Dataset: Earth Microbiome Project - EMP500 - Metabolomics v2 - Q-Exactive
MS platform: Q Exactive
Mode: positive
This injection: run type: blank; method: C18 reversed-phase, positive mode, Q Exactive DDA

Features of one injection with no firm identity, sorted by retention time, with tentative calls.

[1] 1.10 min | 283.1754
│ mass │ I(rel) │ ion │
│ 57.0870 │ 4.4 │  │
│ 89.0598 │ 100.0 │ C4H9O2+ from *CCOCCO │
│ 133.0860 │ 35.1 │ C6H13O3+ from *CCOCCOCCO │
│ 177.1123 │ 12.9 │ C8H17O4+ from *CCOCCOCCOCCO │
│ 178.1983 │ 5.5 │  │
│ 220.1517 │ 4.8 │  │
│ 264.8547 │ 6.1 │  │
│ 283.1754 │ 14.1 │ C12H27O7+ precursor │
Call: [M+H]+ of C12H26O7, probably Hexaethylene glycol, OCCOCCOCCOCCOCCOCCO. (p = 0.82).
Possible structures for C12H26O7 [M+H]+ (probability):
- Hexaethylene glycol, OCCOCCOCCOCCOCCOCCO 82%
- none of these 18%

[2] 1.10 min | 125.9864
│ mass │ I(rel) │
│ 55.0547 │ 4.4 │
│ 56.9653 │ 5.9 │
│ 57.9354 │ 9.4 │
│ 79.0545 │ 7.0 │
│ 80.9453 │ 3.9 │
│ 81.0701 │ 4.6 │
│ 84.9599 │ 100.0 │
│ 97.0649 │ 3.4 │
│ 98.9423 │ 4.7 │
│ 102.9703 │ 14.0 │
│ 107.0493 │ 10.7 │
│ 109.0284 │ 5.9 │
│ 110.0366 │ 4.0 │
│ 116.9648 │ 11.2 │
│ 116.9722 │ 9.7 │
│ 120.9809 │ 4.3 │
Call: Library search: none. Formula: undetermined.

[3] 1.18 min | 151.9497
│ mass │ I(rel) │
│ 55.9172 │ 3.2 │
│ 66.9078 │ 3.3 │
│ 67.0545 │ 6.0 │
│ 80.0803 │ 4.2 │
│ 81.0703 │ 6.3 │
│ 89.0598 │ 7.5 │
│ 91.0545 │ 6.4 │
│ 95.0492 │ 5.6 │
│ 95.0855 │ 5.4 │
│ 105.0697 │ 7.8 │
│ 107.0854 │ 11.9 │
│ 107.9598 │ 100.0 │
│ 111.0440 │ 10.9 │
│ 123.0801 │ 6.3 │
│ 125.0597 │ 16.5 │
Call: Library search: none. Formula: undetermined. Losses from the precursor: CO2 to 107.9598.

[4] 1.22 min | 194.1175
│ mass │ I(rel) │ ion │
│ 58.0656 │ 17.1 │ C3H8N+ │
│ 89.0599 │ 12.7 │  │
│ 133.0858 │ 4.0 │  │
│ 135.0440 │ 39.6 │ C8H7O2+ (C3H9N lost) │
│ 141.9698 │ 3.0 │  │
│ 170.9729 │ 4.0 │  │
│ 194.1175 │ 100.0 │ C11H16NO2+ precursor │
Call: [M]+ of C11H16NO2; a weak lead is (4-carboxyphenyl)methyl-trimethylazanium, C[N+](C)(C)Cc1ccc(C(=O)O)cc1 or something close to it. (p = 0.52).
Possible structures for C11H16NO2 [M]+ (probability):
- (4-carboxyphenyl)methyl-trimethylazanium, C[N+](C)(C)Cc1ccc(C(=O)O)cc1 33%
- (3-carboxyphenyl)methyl-trimethylazanium, C[N+](C)(C)Cc1cccc(C(=O)O)c1 6%
- none of these 61%

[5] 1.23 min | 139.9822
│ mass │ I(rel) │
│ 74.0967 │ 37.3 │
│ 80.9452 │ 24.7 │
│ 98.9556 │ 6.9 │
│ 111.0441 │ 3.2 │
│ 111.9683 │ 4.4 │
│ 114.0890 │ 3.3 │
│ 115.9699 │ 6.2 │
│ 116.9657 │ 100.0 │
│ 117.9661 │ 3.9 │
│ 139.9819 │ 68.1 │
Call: Likely inorganic or metal-containing ion. A better scan would help confirm this. (p = 0.78)

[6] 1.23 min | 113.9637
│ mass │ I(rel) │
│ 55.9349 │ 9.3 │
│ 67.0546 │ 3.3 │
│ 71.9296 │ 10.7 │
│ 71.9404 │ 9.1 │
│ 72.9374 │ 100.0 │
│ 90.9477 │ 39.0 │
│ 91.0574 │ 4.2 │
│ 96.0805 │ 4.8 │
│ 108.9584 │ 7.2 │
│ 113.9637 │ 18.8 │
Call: Likely inorganic or metal-containing ion. (p = 0.80)

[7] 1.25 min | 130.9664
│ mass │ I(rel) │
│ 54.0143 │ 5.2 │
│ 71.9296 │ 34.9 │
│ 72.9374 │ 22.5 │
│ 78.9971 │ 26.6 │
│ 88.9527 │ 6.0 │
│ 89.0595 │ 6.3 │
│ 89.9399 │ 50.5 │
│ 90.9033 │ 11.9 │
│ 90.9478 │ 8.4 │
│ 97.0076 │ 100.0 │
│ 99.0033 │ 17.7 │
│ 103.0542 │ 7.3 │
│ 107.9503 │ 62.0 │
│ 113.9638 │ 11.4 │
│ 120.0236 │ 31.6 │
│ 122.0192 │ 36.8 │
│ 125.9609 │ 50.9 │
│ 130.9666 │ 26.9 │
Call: Reads as iron adduct ion (FeC2H5NO2+). (p = 0.97)

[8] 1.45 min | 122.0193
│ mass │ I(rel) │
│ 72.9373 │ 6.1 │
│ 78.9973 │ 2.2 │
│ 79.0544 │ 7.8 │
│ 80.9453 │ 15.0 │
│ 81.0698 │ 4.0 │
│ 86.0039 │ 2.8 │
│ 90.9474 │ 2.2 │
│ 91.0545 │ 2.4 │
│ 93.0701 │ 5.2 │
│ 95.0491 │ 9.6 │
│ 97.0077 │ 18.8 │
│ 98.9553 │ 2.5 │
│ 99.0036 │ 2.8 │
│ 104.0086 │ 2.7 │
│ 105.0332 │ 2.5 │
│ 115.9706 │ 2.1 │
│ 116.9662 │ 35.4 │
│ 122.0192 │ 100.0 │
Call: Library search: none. Formula: undetermined.

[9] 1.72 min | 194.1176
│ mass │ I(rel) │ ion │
│ 58.0656 │ 16.3 │ C3H8N+ │
│ 89.0596 │ 1.5 │  │
│ 107.0489 │ 1.5 │  │
│ 135.0440 │ 46.1 │ C8H7O2+ (C3H9N lost) │
│ 136.0474 │ 1.5 │  │
│ 194.1175 │ 100.0 │ C11H16NO2+ precursor │
Call: [M]+ of C11H16NO2; a weak lead is (4-carboxyphenyl)methyl-trimethylazanium, C[N+](C)(C)Cc1ccc(C(=O)O)cc1 or something close to it. (p = 0.52).
Possible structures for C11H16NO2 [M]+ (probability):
- (4-carboxyphenyl)methyl-trimethylazanium, C[N+](C)(C)Cc1ccc(C(=O)O)cc1 35%
- (3-carboxyphenyl)methyl-trimethylazanium, C[N+](C)(C)Cc1cccc(C(=O)O)c1 6%
- none of these 59%

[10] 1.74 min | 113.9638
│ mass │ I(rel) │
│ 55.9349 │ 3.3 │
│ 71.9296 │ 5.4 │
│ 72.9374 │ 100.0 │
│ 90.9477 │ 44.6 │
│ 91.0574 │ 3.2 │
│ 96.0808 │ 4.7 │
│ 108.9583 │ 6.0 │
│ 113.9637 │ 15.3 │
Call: Reads as iron adduct ion (FeC2H4NO+). (p = 0.97)

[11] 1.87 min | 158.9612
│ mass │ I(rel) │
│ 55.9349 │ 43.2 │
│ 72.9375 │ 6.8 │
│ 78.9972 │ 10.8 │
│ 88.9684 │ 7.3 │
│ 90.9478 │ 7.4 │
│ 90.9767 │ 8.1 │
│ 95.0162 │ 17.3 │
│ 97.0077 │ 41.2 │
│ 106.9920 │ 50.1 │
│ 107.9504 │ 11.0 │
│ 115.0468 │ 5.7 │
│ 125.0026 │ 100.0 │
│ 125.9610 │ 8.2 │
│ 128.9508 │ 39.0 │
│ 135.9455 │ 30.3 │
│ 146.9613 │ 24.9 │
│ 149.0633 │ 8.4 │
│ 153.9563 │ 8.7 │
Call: Likely inorganic or metal-containing ion. (p = 0.80)

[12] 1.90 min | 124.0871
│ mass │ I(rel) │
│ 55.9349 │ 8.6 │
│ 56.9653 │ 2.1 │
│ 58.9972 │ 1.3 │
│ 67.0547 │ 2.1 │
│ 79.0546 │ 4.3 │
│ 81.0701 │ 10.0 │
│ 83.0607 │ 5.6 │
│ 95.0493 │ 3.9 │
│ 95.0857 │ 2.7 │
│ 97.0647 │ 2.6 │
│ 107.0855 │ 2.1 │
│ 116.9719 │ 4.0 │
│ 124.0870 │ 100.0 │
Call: Tentative composition C6H10N3+.

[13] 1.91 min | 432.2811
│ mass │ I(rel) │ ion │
│ 87.0440 │ 4.6 │ C4H7O2+ │
│ 89.0598 │ 100.0 │ C4H9O2+ from *CCOCCO │
│ 133.0860 │ 54.0 │ C6H13O3+ from *CCOCCOCCO │
│ 177.1121 │ 16.7 │ C8H17O4+ from *CCOCCOCCOCCO │
│ 415.2535 │ 15.3 │ C18H39O10+ (NH3 lost) │
Call: [M+NH4]+ of C18H38O10, probably Nonaethylene glycol, OCCOCCOCCOCCOCCOCCOCCOCCOCCO. Class: Organooxygen compounds. (p = 0.87).
Possible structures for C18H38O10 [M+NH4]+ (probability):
- Nonaethylene glycol, OCCOCCOCCOCCOCCOCCOCCOCCOCCO 87%
- none of these 13%

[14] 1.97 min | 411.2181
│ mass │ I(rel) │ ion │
│ 79.9411 │ 4.6 │  │
│ 373.6620 │ 5.5 │  │
│ 393.2070 │ 12.9 │ C26H25N4+ (H2O lost) │
│ 411.2183 │ 100.0 │ C26H27N4O+ precursor │
Call: Tentative composition C26H27N4O+. (p = 0.68)

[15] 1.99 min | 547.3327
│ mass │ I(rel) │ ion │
│ 87.0442 │ 12.3 │ C4H7O2+ │
│ 89.0598 │ 100.0 │ C4H9O2+ │
│ 133.0859 │ 49.0 │ C6H13O3+ │
│ 177.1124 │ 11.8 │ C8H17O4+ │
Call: [M+H]+ of C24H50O13; best candidate, uncertain: dodecaethylene glycol, OCCOCCOCCOCCOCCOCCOCCOCCOCCOCCOCCOCCO. Class: Organooxygen compounds. (p = 0.63).
Possible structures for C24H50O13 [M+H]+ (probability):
- dodecaethylene glycol, OCCOCCOCCOCCOCCOCCOCCOCCOCCOCCOCCOCCO 63%
- none of these 37%

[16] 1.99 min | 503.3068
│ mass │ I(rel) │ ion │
│ 62.0477 │ 3.2 │  │
│ 78.1009 │ 3.1 │  │
│ 87.0443 │ 9.7 │ C4H7O2+ │
│ 89.0598 │ 100.0 │ C4H9O2+ from *CCOCCO │
│ 103.0391 │ 3.6 │  │
│ 111.1174 │ 3.2 │  │
│ 133.0860 │ 48.1 │ C6H13O3+ from *CCOCCOCCO │
│ 177.1113 │ 12.2 │ C8H17O4+ from *CCOCCOCCOCCO │
│ 408.2170 │ 3.6 │  │
Call: [M+H]+ of C22H46O12, probably undecaethylene glycol, OCCOCCOCCOCCOCCOCCOCCOCCOCCOCCOCCO. (p = 0.86).
Possible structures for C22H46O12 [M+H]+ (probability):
- undecaethylene glycol, OCCOCCOCCOCCOCCOCCOCCOCCOCCOCCOCCO 86%
- none of these 14%

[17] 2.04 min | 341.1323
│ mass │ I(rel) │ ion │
│ 81.0700 │ 3.5 │  │
│ 95.0159 │ 4.9 │ C2H7O2S+ │
│ 163.0324 │ 13.9 │ C8H7N2S+ │
│ 164.0403 │ 17.0 │ C8H8N2S+• │
│ 165.0481 │ 28.3 │ C8H9N2S+ │
│ 323.1212 │ 100.0 │ C19H19N2OS+ (H2O lost) │
│ 323.2405 │ 5.9 │  │
│ 324.0862 │ 4.7 │  │
│ 324.1243 │ 9.0 │  │
Call: Tentative composition C19H21N2O2S+. (p = 0.56)

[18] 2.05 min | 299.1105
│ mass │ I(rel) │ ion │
│ 63.0883 │ 4.3 │  │
│ 67.0546 │ 12.5 │ C5H7+ │
│ 81.0703 │ 10.4 │ C6H9+ │
│ 83.0857 │ 5.4 │ C6H11+ │
│ 87.0442 │ 5.2 │ C4H7O2+ │
│ 95.0161 │ 14.2 │  │
│ 95.0858 │ 6.1 │ C7H11+ │
│ 132.9058 │ 4.7 │  │
│ 163.1122 │ 5.9 │ C11H15O+ │
│ 179.8143 │ 4.6 │  │
│ 195.0629 │ 26.6 │ C8H12NaO4+ │
│ 213.0731 │ 50.2 │ C8H14NaO5+ (C4H6O2 lost) │
│ 239.1064 │ 5.4 │  │
│ 281.1580 │ 7.4 │  │
│ 281.1882 │ 7.8 │  │
│ 299.1097 │ 100.0 │ C12H20NaO7+ precursor │
Call: Tentative composition C12H20NaO7+. (p = 0.59)

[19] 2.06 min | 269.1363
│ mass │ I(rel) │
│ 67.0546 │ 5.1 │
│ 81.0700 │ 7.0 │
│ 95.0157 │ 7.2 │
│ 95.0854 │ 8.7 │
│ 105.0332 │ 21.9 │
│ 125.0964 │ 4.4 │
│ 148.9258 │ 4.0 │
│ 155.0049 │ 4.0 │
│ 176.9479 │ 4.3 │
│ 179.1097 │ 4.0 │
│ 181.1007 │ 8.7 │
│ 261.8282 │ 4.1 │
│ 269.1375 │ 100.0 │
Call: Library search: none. Formula: undetermined. Fragments with one fitting formula: 125.0964 C8H13O+, 95.0854 C7H11+, 81.0700 C6H9+, 67.0546 C5H7+.

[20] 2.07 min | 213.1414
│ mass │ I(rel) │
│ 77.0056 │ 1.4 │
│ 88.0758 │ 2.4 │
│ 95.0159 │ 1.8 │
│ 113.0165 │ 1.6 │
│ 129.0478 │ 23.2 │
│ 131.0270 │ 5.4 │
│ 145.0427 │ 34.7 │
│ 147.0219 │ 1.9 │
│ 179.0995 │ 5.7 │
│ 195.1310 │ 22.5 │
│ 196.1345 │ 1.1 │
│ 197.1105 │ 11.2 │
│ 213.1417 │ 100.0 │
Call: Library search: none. Formula: undetermined. Losses from the precursor: H2O to 195.1310.

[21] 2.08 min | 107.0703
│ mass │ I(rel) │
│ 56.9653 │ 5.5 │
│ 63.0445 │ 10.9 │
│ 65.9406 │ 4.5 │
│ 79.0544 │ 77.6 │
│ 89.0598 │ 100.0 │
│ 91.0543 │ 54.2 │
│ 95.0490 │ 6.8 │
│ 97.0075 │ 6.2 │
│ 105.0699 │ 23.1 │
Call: [M+H]+ of C4H10O3; best candidate, uncertain: Diethylene glycol, OCCOCCO.

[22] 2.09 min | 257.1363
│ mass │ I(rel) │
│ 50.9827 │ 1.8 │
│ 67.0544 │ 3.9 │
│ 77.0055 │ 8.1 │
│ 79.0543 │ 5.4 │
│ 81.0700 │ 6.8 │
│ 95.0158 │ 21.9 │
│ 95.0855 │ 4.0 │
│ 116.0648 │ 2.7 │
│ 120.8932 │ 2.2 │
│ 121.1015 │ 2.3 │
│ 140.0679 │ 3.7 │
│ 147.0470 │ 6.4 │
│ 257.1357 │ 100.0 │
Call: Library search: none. Formula: undetermined. Fragments with one fitting formula: 121.1015 C9H13+, 95.0855 C7H11+, 81.0700 C6H9+, 79.0543 C6H7+, 67.0544 C5H7+.

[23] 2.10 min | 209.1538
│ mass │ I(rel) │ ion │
│ 57.0703 │ 5.6 │ C4H9+ │
│ 81.0700 │ 5.8 │ C6H9+ │
│ 93.0701 │ 5.8 │ C7H9+ │
│ 95.0855 │ 4.9 │ C7H11+ │
│ 97.0647 │ 4.9 │ C6H9O+ │
│ 107.0855 │ 5.7 │ C8H11+ │
│ 109.0651 │ 5.0 │ C7H9O+ │
│ 121.1013 │ 6.7 │ C9H13+ (C4H8O2 lost) │
│ 123.0804 │ 7.0 │ C8H11O+ (C5H10O lost) │
│ 135.0802 │ 7.8 │ C9H11O+ (C4H10O lost) │
│ 135.1164 │ 4.6 │ C10H15+ (C3H6O2 lost) │
│ 149.0598 │ 6.0 │  │
│ 149.0959 │ 4.9 │ C10H13O+ (C3H8O lost) │
│ 150.0659 │ 11.1 │  │
│ 151.0752 │ 5.6 │ C9H11O2+ (C4H10 lost) │
│ 168.0773 │ 5.7 │  │
│ 191.1060 │ 6.3 │  │
│ 209.1535 │ 100.0 │ C13H21O2+ precursor │
Call: Likely formula C13H20O2 ([M+H]+, ion C13H21O2+). (p = 0.82)

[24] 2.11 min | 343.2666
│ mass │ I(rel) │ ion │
│ 55.0547 │ 6.4 │ C4H7+ │
│ 58.0656 │ 9.5 │  │
│ 67.0546 │ 14.1 │ C5H7+ │
│ 69.0702 │ 9.6 │ C5H9+ │
│ 77.0056 │ 28.6 │ C2H5OS+ │
│ 81.0700 │ 25.5 │ C6H9+ │
│ 83.0855 │ 9.1 │ C6H11+ │
│ 95.0159 │ 100.0 │ C2H7O2S+ │
│ 95.0856 │ 29.5 │ C7H11+ │
│ 97.1011 │ 8.2 │ C7H13+ │
│ 109.1011 │ 15.4 │ C8H13+ │
│ 123.1166 │ 9.5 │ C9H15+ │
│ 287.2039 │ 5.8 │ C16H31O2S+ (C4H8 lost) │
│ 307.2449 │ 5.1 │ C20H35S+ (2 H2O lost) │
│ 324.2419 │ 5.6 │  │
│ 325.2558 │ 59.3 │ C20H37OS+ (H2O lost) │
│ 326.2583 │ 4.6 │  │
│ 343.2666 │ 14.8 │ C20H39O2S+ precursor │
Call: Likely formula C20H38O2S ([M+H]+, ion C20H39O2S+). (p = 0.74).
Possible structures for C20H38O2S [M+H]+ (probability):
- CCCCCC=CCC=CCCCCCCCCS(=O)CCO (in silico) 18%
- none of these 82%

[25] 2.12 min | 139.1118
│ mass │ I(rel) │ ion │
│ 55.0548 │ 2.6 │ C4H7+ (C5H8O lost) │
│ 56.9653 │ 4.3 │  │
│ 57.0704 │ 4.1 │ C4H9+ (C5H6O lost) │
│ 69.0337 │ 5.7 │ C4H5O+ (C5H10 lost) │
│ 69.0702 │ 5.0 │ C5H9+ (C4H6O lost) │
│ 74.0967 │ 23.6 │  │
│ 79.0544 │ 2.2 │ C6H7+ (C3H8O lost) │
│ 81.0701 │ 4.4 │ C6H9+ (C3H6O lost) │
│ 83.0493 │ 14.9 │ C5H7O+ (C4H8 lost) │
│ 93.0366 │ 2.4 │  │
│ 93.0699 │ 6.9 │ C7H9+ (C2H6O lost) │
│ 95.0856 │ 6.3 │ C7H11+ (C2H4O lost) │
│ 97.0648 │ 10.5 │ C6H9O+ (C3H6 lost) │
│ 111.0805 │ 2.6 │ C7H11O+ (C2H4 lost) │
│ 116.9720 │ 7.3 │  │
│ 121.0651 │ 2.4 │  │
│ 121.1012 │ 9.5 │ C9H13+ (H2O lost) │
│ 139.1117 │ 100.0 │ C9H15O+ precursor │
Call: Composition C9H15O+; not identified further. (p = 1.00)
